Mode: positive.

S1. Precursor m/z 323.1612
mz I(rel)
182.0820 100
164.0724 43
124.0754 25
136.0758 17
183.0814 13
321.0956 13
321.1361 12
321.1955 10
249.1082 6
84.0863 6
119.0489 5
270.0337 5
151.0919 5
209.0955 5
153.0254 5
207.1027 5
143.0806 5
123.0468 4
C16H23N2O5+; most likely C16H22N2O5 as [M+H]+. No structure assigned. This scan alone may not settle the call. RT = 157 s

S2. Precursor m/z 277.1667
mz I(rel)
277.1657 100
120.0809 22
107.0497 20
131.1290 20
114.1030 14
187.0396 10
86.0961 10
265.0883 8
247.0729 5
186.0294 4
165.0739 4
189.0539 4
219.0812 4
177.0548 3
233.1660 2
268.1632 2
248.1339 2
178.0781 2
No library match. No confident formula. Small ions: 131.1290 C5H15N4+, 120.0809 C8H10N+, 86.0961 C5H12N+. Possible markers: 120.0809 (phenylalanine immonium), 86.0961 (leucine or isoleucine immonium). RT = 149 s

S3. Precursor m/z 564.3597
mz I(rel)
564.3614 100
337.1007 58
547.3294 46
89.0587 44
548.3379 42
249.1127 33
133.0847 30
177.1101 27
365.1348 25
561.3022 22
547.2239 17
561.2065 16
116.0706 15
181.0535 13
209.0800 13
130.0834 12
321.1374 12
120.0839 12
Best ion formula, uncertain: C24H54NO13+. RT = 164 s

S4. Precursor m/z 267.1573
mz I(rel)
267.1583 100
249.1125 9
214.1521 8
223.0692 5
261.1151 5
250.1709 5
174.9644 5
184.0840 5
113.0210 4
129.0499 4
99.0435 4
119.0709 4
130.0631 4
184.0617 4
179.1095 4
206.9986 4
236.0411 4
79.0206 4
Best ion formula, uncertain: C13H24NaO4+. This scan alone may not settle the call. RT = 159 s

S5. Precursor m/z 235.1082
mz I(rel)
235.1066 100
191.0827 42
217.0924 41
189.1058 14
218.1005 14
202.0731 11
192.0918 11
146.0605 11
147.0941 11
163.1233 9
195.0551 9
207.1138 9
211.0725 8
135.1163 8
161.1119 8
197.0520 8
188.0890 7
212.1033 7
Best ion formula, uncertain: C12H15N2O3+. RT = 158 s

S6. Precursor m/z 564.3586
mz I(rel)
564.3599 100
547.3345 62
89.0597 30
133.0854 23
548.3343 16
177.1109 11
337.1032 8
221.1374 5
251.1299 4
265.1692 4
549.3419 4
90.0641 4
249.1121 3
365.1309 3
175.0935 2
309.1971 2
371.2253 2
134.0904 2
Peaks explained: 547.3345 C24H51O13+, 133.0854 C6H13O3+, 89.0597 C4H9O2+. Likely dodecaethylene glycol, OCCOCCOCCOCCOCCOCCOCCOCCOCCOCCOCCOCCO (C24H50O13, [M+NH4]+). RT = 162 s.
Possible structures for C24H50O13 [M+NH4]+ (probability): dodecaethylene glycol, OCCOCCOCCOCCOCCOCCOCCOCCOCCOCCOCCOCCO, p=82%; other, p=18%

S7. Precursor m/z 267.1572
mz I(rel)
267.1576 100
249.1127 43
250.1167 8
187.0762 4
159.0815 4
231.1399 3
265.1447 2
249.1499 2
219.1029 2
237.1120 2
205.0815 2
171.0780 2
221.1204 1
Best ion formula, uncertain: C13H24NaO4+. The call may need more than this one scan. RT = 165 s

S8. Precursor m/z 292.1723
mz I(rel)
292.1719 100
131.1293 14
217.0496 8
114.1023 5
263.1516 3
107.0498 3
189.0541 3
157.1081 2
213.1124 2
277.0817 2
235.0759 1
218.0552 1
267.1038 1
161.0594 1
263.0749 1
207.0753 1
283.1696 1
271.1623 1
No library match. No confident formula. Small ions: 157.1081 C6H13N4O+, 131.1293 C5H15N4+, 114.1023 C5H12N3+, 107.0498 C7H7O+. RT = 149 s

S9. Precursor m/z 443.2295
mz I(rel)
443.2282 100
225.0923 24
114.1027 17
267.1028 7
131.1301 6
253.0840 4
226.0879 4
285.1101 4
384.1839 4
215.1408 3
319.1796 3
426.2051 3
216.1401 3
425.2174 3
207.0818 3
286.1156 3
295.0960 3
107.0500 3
Fragments: 425.2174 C23H29N4O4+, 319.1796 C21H23N2O+, 267.1028 C17H15O3+, 114.1027 C5H12N3+. C23H31N4O5+; most likely C23H30N4O5 as [M+H]+. No structure assigned. RT = 168 s

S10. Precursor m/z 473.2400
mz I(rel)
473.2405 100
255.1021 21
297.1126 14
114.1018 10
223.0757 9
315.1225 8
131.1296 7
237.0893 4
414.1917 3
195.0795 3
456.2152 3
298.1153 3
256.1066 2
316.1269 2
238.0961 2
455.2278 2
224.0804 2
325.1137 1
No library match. No confident formula. Small ions: 131.1296 C5H15N4+, 114.1018 C5H12N3+. RT = 166 s

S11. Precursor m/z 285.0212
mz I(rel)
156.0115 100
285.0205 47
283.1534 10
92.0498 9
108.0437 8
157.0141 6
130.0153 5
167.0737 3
Likely Sulfachloropyridazine, Nc1ccc(S(=O)(=O)Nc2ccc(Cl)nn2)cc1 (C10H9ClN4O2S, [M+H]+). This scan alone may not settle the call. RT = 154 s.
Possible structures for C10H9ClN4O2S [M+H]+ (probability): Sulfachloropyridazine, Nc1ccc(S(=O)(=O)Nc2ccc(Cl)nn2)cc1, p=74%; Sulfaclozine, Nc1ccc(S(=O)(=O)Nc2cncc(Cl)n2)cc1, p=14%; other, p=12%

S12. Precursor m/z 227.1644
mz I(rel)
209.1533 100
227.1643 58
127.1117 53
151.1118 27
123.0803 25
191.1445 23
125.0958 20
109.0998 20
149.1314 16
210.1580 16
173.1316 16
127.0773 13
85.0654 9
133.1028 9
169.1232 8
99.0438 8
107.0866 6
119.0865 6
Fragments: 209.1533 C13H21O2+, 151.1118 C10H15O+, 127.1117 C8H15O+. C13H23O3+; most likely C13H22O3 as [M+H]+. No structure assigned. RT = 169 s.
Possible structures for C13H22O3 [M+H]+ (probability): 6,6-dimethyl-2,5,10-undecanetrione, CC(=O)CCCC(C)(C)C(=O)CCC(C)=O, p=19%; other, p=81%

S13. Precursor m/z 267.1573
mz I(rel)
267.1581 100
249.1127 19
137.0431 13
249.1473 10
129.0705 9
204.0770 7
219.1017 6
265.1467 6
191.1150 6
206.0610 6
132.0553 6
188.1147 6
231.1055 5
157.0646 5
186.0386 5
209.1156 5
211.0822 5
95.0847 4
Composition C13H24NaO4+; not identified further. This scan alone may not settle the call. RT = 153 s

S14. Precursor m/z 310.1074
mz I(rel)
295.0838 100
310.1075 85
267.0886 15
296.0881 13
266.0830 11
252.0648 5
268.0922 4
Best ion formula, uncertain: C18H16NO4+. This scan alone may not settle the call. RT = 149 s

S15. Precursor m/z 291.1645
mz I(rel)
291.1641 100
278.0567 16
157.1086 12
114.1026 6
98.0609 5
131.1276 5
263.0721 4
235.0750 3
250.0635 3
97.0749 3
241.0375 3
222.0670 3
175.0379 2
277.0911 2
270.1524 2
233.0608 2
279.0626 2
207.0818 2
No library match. No confident formula. Small ions: 114.1026 C5H12N3+. RT = 146 s

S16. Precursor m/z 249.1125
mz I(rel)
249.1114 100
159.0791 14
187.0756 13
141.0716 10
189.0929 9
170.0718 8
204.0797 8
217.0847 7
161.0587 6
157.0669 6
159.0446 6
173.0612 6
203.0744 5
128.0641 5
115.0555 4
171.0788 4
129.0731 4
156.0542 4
Composition C14H17O4+; not identified further. This scan alone may not settle the call. RT = 160 s

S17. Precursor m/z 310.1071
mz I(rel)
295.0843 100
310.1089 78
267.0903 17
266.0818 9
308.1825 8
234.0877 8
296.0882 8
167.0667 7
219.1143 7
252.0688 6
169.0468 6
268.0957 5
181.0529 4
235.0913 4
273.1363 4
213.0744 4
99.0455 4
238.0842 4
Best ion formula, uncertain: C18H16NO4+. RT = 150 s.
Possible structures for C18H15NO4 [M+H]+ (probability): Lunamarine, COc1ccc2c(=O)cc(-c3ccc4c(c3)OCO4)n(C)c2c1, p=8%; Aristolactam BIII, COc1ccc2cc3c4c(cc(OC)c(OC)c4c2c1)C(O)=N3, p=3%; other, p=89%

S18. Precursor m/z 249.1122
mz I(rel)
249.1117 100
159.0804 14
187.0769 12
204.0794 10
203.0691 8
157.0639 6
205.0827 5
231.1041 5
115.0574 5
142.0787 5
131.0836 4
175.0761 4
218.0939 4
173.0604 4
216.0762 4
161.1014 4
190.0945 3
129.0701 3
Composition C14H17O4+; not identified further. This scan alone may not settle the call. RT = 163 s

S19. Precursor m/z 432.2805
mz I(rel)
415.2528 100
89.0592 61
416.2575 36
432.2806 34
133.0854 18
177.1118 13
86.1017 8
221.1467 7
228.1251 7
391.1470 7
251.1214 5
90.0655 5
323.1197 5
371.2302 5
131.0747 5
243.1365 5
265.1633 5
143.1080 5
[M+NH4]+ of C18H38O10; best candidate, uncertain: Nonaethylene glycol, OCCOCCOCCOCCOCCOCCOCCOCCOCCO. Another ion of the same compound would help confirm this. RT = 146 s

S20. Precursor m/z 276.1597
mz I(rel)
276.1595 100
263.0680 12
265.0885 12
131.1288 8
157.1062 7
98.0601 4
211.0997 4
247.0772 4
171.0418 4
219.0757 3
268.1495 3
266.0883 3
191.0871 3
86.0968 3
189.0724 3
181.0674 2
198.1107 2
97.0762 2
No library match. No confident formula. Small ions: 131.1288 C5H15N4+, 98.0601 C5H8NO+, 97.0762 C5H9N2+, 86.0968 C5H12N+. Possible markers: 86.0968 (leucine or isoleucine immonium). RT = 146 s

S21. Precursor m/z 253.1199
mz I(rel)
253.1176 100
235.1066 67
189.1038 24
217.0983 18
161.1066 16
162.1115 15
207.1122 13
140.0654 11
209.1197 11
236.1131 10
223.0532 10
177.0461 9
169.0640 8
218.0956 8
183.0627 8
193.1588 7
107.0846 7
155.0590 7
Best ion formula, uncertain: C12H17N2O4+. Another ion of the same compound would help confirm this. RT = 154 s

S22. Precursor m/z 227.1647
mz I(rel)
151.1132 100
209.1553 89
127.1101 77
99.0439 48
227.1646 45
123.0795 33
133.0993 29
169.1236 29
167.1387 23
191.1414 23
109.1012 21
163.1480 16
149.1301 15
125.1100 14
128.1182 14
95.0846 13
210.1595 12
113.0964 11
Peaks explained: 123.0795 C8H11O+, 99.0439 C5H7O2+. C13H23O3+; most likely C13H22O3 as [M+H]+. No structure assigned. RT = 167 s

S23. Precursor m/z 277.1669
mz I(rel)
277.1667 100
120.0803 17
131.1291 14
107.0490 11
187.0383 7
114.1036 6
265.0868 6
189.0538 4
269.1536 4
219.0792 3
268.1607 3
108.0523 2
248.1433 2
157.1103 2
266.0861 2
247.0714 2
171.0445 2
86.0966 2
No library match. No confident formula. Small ions: 131.1291 C5H15N4+, 120.0803 C8H10N+, 86.0966 C5H12N+. Possible markers: 120.0803 (phenylalanine immonium). RT = 148 s

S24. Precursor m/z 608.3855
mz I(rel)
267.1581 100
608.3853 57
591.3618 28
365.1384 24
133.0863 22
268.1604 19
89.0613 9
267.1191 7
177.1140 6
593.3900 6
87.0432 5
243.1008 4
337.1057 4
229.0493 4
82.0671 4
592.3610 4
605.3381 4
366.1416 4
Fragment formulas: 591.3618 C26H55O14+, 267.1581 C15H23O4+, 243.1008 C15H15O3+, 229.0493 C13H9O4+, 133.0863 C6H13O3+, 87.0432 C4H7O2+. Likely HO-PEG13-OH, OCCOCCOCCOCCOCCOCCOCCOCCOCCOCCOCCOCCOCCO (C26H54O14, [M+NH4]+). RT = 168 s.
Possible structures for C26H54O14 [M+NH4]+ (probability): HO-PEG13-OH, OCCOCCOCCOCCOCCOCCOCCOCCOCCOCCOCCOCCOCCO, p=85%; other, p=15%

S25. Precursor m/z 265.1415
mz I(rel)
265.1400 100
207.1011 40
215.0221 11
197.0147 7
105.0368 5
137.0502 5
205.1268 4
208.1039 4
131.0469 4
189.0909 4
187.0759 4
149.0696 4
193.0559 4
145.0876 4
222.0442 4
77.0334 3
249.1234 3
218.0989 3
Best ion formula, uncertain: C13H22NaO4+. This scan alone may not settle the call. RT = 150 s

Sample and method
Sample origin: Homo sapiens
Mass spectrometer: maXis
Study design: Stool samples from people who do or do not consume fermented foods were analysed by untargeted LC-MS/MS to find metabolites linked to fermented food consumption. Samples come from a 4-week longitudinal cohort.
Material: feces
Data set: Danone fermentation study
Accession: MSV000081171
